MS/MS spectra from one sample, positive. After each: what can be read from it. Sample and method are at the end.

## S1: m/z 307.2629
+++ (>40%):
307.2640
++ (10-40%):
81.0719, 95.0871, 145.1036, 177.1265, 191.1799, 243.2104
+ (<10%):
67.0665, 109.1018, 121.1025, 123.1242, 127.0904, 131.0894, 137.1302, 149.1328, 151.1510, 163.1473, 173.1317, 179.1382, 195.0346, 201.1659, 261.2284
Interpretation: Peaks explained: 243.2104 C18H27+, 191.1799 C14H23+, 109.1018 C8H13+. Probably FA 18:3 ethyl ester, C20H34O2, as [M+H]+. RT 2.1 min.

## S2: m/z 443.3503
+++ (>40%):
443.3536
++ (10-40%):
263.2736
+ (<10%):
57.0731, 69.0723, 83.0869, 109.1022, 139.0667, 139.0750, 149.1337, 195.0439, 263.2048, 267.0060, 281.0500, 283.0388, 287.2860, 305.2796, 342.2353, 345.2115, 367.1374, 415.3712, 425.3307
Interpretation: Fragments with one fitting formula: 149.1337 C11H17+, 109.1022 C8H13+. RT 2.1 min.

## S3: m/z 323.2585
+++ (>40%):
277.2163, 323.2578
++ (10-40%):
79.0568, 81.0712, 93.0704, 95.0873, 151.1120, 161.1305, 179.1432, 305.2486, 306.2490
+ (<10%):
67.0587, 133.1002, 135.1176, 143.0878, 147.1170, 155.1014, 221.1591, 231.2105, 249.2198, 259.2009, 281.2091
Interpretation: Ion C20H35O3+, likely [M+H]+ of C20H34O3; structure open. Likely class: Fatty Acyls. (p = 0.80). RT 2.2 min.

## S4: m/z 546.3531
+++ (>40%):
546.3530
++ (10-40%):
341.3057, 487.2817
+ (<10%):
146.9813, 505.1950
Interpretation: Fragment formulas: 487.2817 C23H45NaO7P+, 341.3057 C21H41O3+, 146.9813 C2H5NaO4P+. Probably LPC 18:0, C26H54NO7P, as [M+Na]+. (p = 0.74). RT 2.2 min.

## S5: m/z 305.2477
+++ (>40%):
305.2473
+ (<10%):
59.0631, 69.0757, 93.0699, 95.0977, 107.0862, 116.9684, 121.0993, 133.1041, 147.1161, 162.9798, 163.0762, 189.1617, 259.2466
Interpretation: The ion is C20H33O2+. RT 2.3 min.

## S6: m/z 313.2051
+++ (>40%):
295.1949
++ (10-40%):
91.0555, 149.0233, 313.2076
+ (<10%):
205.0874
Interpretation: Formula candidates: C16H30N2O2P+ (50% of fragment height). Precursor loses H2O to 295.1949. RT 2.3 min.

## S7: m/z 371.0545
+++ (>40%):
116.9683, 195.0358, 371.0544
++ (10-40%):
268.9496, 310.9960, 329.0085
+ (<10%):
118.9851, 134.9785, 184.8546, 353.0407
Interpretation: Likely metal adduct ion. (p = 0.78). RT 2.3 min.

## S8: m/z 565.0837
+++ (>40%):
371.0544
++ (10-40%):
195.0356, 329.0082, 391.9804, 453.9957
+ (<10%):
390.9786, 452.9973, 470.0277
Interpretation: Formula candidates: C16H27N2O16P2+ (92% of fragment height). RT 2.4 min.

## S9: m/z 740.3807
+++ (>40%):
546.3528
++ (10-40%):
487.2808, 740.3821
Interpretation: Formula candidates: C44H54NO9+ (95% of fragment height). RT 2.4 min.

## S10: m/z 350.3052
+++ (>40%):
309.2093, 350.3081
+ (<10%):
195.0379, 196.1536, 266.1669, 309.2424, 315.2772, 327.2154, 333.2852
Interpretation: Best ion formula, uncertain: C22H40NO2+. RT 2.5 min.

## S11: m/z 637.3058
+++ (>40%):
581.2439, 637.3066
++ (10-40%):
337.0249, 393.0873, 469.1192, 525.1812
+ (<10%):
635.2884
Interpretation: Best ion formula, uncertain: C33H51O8P2+. This ion alone may not settle the call. (p = 0.76). RT 2.6 min.

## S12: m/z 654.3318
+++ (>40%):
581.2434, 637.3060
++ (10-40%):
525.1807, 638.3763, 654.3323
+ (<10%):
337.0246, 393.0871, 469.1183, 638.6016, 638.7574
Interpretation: Tentatively CC(C)(C)c1ccc(OP2(=O)OCC3(CO2)COP(=O)(Oc2ccc(C(C)(C)C)cc2C(C)(C)C)OC3)c(C(C)(C)C)c1 (C33H50O8P2, [M+NH4]+). (p = 0.62). RT 2.6 min.
Structure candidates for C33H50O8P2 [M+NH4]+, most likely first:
CC(C)(C)c1ccc(OP2(=O)OCC3(CO2)COP(=O)(Oc2ccc(C(C)(C)C)cc2C(C)(C)C)OC3)c(C(C)(C)C)c1: 0.62
not listed: 0.38

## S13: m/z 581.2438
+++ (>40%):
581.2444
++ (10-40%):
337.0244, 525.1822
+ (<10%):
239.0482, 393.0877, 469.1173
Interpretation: Formula candidates: C25H41O15+ (91% of fragment height). Top candidate: [M+H]+ of C25H40O15. Precursor loses C4H8 to 525.1822. RT 2.6 min.

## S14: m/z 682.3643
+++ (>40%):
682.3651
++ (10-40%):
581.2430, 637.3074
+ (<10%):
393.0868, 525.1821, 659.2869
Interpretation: Formula candidates: C31H56NO15+ (88% of fragment height). Precursor loses C2H7N to 637.3074. RT 2.6 min.

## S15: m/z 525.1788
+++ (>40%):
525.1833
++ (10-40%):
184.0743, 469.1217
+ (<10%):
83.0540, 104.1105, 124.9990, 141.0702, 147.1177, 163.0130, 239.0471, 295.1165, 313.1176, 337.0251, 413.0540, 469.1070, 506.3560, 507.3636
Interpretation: Fragments with one fitting formula: 147.1177 C11H15+, 141.0702 C11H9+. RT 2.6 min.

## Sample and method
Organism listed for the study: Homo sapiens/Rattus norvegicus
Study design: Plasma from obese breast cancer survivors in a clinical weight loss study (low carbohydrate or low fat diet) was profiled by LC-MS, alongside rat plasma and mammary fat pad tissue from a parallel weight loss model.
Method: QTOF positive mode
Data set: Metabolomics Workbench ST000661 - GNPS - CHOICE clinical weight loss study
